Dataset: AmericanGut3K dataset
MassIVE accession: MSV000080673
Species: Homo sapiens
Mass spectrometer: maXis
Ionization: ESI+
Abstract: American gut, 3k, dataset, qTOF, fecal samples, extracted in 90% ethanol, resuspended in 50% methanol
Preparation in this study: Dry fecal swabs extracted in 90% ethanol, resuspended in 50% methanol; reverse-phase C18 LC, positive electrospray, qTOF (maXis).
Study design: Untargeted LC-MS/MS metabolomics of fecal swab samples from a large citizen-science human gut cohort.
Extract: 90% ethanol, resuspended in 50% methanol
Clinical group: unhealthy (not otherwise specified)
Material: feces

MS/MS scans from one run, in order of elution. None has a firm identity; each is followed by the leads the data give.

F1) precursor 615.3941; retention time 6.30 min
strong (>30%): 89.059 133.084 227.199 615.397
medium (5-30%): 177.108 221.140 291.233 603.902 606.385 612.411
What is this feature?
Ion formula probably C29H59O13+.

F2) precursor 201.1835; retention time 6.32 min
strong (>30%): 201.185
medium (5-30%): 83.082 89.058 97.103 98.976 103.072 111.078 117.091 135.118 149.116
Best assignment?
Ion formula probably C12H25O2+. A better scan would help confirm this.

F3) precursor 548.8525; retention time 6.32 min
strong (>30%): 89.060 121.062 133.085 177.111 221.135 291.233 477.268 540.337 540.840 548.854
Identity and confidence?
By mass alone: 89.060 C4H9O2+. Possible markers: 89.060 (polyethylene glycol unit).

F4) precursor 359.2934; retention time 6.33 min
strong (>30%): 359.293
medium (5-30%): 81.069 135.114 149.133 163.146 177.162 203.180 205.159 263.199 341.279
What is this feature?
The ion is C24H39O2+. A better scan would help confirm this.

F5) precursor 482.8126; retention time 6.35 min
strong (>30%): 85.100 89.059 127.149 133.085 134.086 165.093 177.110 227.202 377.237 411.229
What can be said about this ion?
By mass alone: 89.059 C4H9O2+, 85.100 C6H13+. Possible markers: 89.059 (polyethylene glycol unit).

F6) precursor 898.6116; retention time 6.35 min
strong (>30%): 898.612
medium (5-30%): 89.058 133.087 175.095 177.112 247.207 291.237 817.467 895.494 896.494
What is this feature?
Ion formula probably C45H88NO16+.

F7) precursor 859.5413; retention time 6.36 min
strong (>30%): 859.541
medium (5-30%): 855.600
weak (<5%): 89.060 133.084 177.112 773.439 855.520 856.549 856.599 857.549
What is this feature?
Ion formula probably C43H80NaO15+. A better scan would help confirm this.

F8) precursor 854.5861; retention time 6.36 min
strong (>30%): 89.059 [C4H9O2+] 133.086 [C6H13O3+] 854.586 [C43H84NO15+ (precursor)]
medium (5-30%): 247.199 291.232 [C19H31O2+] 773.416 838.564 851.483 851.569 852.541
Identity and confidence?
Tentatively CCCCCCCCCc1ccc(OCCOCCOCCOCCOCCOCCOCCOCCOCCOCCOCCOCCOCCOCCO)cc1 (C43H80O15, [M+NH4]+). Likely class: Phenol ethers. (p = 0.66).
Structure candidates for C43H80O15 [M+NH4]+, most likely first: CCCCCCCCCc1ccc(OCCOCCOCCOCCOCCOCCOCCOCCOCCOCCOCCOCCOCCOCCO)cc1 66% | something else 34%

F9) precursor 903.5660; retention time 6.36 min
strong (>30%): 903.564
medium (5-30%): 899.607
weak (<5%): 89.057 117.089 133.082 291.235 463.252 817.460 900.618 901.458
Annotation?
Ion formula probably C45H84NaO16+. This ion alone may not settle the call.

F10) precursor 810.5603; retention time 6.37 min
strong (>30%): 291.233 [C19H31O2+] 810.558 [C41H80NO14+ (precursor)]
medium (5-30%): 89.059 [C4H9O2+] 133.084 165.090 [C10H13O2+] 177.111 [C8H17O4+] 247.205 [C17H27O+] 793.526 [C41H77O14+ loss of NH3] 807.428 807.535
What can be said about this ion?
Likely formula C41H76O14 ([M+NH4]+, ion C41H80NO14+). (p = 0.75).
Structure candidates for C41H76O14 [M+NH4]+, most likely first: CCCCCCCCCc1ccc(OCCOCCOCCOCCOCCOCCOCCOCCOCCOCCOCCOCCOCCO)cc1 44% | something else 56%

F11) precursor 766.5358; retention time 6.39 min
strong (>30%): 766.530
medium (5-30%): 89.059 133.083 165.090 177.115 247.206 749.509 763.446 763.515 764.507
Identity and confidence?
Ion formula probably C39H76NO13+. A better scan would help confirm this.

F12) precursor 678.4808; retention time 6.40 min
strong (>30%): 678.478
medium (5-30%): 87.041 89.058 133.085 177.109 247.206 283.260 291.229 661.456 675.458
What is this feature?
Ion formula probably C35H68NO11+. A better scan would help confirm this.

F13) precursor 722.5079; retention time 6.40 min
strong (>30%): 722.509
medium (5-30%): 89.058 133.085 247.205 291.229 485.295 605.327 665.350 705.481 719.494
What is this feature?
The ion is C37H72NO12+. A better scan would help confirm this.

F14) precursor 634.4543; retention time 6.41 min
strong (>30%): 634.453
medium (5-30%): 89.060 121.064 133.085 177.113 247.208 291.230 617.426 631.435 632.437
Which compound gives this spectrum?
The ion is C33H64NO10+.

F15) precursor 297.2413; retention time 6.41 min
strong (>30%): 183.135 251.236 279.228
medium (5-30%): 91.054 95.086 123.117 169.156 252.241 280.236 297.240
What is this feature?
The ion is C18H33O3+. A better scan would help confirm this.

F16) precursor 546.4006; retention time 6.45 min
strong (>30%): 89.059 529.370 [C29H53O8+ loss of NH3] 546.399 [C29H56NO8+ (precursor)]
medium (5-30%): 133.085 209.118 [C15H15N+•] 247.206 [C17H27O+] 291.231 [C19H31O2+] 335.258 403.237 530.375
What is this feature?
The ion is C29H56NO8+. A better scan would help confirm this. (p = 0.95)

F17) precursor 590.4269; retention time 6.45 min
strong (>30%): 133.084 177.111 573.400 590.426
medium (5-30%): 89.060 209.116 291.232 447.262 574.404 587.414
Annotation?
Tentatively CCCCCCCCCc1ccc(OCCOCCOCCOCCOCCOCCOCCOCCO)cc1 (C31H56O9, [M+NH4]+).

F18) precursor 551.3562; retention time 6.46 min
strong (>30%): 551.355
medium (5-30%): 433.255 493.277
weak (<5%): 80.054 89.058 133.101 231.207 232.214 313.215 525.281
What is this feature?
Ion formula probably C31H51O8+. A better scan would help confirm this.

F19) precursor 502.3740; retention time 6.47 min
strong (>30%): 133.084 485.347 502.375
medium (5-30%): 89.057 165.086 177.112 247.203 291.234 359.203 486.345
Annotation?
Ion formula probably C27H52NO7+. A better scan would help confirm this.

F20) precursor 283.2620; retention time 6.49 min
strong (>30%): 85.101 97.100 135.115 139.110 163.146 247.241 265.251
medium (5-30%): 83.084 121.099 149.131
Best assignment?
The ion is C18H35O2+. A better scan would help confirm this.

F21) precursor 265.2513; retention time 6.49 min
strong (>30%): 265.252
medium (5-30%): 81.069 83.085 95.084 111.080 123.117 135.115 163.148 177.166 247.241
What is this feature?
The ion is C18H33O+. A better scan would help confirm this.

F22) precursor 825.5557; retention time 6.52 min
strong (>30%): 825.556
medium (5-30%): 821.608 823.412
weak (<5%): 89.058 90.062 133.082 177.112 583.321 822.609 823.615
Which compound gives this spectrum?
Ion formula probably C40H82NaO15+. This ion alone may not settle the call.

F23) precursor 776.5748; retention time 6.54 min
strong (>30%): 776.573 [C38H82NO14+ (precursor)]
medium (5-30%): 89.058 133.085 [C6H13O3+] 177.112 [C8H17O4+] 759.545 [C38H79O14+ loss of NH3]
weak (<5%): 85.099 99.114 134.087 213.221 [C14H29O+] 760.552
Annotation?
Likely formula C38H78O14 ([M+NH4]+, ion C38H82NO14+). Likely class: Organooxygen compounds. A better scan would help confirm this. (p = 0.86).
Structure candidates for C38H78O14 [M+NH4]+, most likely first: CCCCCCCCCCCCOCCOCCOCCOCCOCCOCCOCCOCCOCCOCCOCCOCCOCCO 37% | something else 63%

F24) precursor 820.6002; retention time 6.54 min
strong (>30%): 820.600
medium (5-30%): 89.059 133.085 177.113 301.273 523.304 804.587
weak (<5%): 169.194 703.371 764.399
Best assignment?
Likely formula C40H82O15 ([M+NH4]+, ion C40H86NO15+).

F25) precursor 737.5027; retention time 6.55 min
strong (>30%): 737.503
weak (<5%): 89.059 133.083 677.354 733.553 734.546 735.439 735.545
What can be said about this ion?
Ion formula probably C36H74NaO13+. This ion alone may not settle the call.

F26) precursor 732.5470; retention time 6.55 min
strong (>30%): 732.545 [C36H78NO13+ (precursor)]
medium (5-30%): 89.059 [C4H9O2+] 133.085 [C6H13O3+] 177.112 [C8H17O4+] 715.514
weak (<5%): 85.101 [C6H13+] 117.090 134.088 169.198 729.438
What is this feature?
[M+NH4]+ of C36H74O13; a weak lead is CCCCCCCCCCCCOCCOCCOCCOCCOCCOCCOCCOCCOCCOCCOCCOCCO or something close to it. A better scan would help confirm this. (p = 0.51).
Structure candidates for C36H74O13 [M+NH4]+, most likely first: CCCCCCCCCCCCOCCOCCOCCOCCOCCOCCOCCOCCOCCOCCOCCOCCO 35% | CCCCCCOCCOCCOCCOCCOCCOCCOCCOCCOCCOCCOCCOCCOCCCCCC 4% | CCCCCCCOCCOCCOCCOCCOCCOCCOCCOCCOCCOCCOCCOCCOCCCCC 3% | something else 58%

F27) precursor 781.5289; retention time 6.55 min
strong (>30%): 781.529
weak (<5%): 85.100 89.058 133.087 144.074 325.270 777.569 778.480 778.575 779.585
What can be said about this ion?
Ion formula probably C38H78NaO14+. This ion alone may not settle the call.

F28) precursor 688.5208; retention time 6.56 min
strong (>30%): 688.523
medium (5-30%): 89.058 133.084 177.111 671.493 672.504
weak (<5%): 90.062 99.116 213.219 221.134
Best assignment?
The ion is C34H74NO12+. A better scan would help confirm this.

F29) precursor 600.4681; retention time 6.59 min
strong (>30%): 583.440 [C30H63O10+ loss of NH3] 600.466 [C30H66NO10+ (precursor)]
medium (5-30%): 89.059 [C4H9O2+] 133.086 [C6H13O3+] 169.190 177.111 [C8H17O4+] 584.446
weak (<5%): 85.102 [C6H13+] 257.247 [C16H33O2+] 415.254 [C18H39O10+]
What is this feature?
[M+NH4]+ of C30H62O10; a weak lead is Polidocanol, CCCCCCCCCCCCOCCOCCOCCOCCOCCOCCOCCOCCOCCO or something close to it. Likely class: Organooxygen compounds. (p = 0.55).
Structure candidates for C30H62O10 [M+NH4]+, most likely first: Polidocanol, CCCCCCCCCCCCOCCOCCOCCOCCOCCOCCOCCOCCOCCO 55% | something else 45%

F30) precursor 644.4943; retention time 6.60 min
strong (>30%): 644.495 [C32H70NO11+ (precursor)]
medium (5-30%): 85.099 89.059 [C4H9O2+] 133.084 177.111 [C8H17O4+] 627.464 [C32H67O11+ loss of NH3] 628.475 641.383
weak (<5%): 117.089 459.273
What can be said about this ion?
[M+NH4]+ of C32H66O11; a weak lead is CCCCCCCCCCCCOCCOCCOCCOCCOCCOCCOCCOCCOCCOCCO or something close to it. A better scan would help confirm this. (p = 0.65).
Structure candidates for C32H66O11 [M+NH4]+, most likely first: CCCCCCCCCCCCOCCOCCOCCOCCOCCOCCOCCOCCOCCOCCO 65% | something else 35%
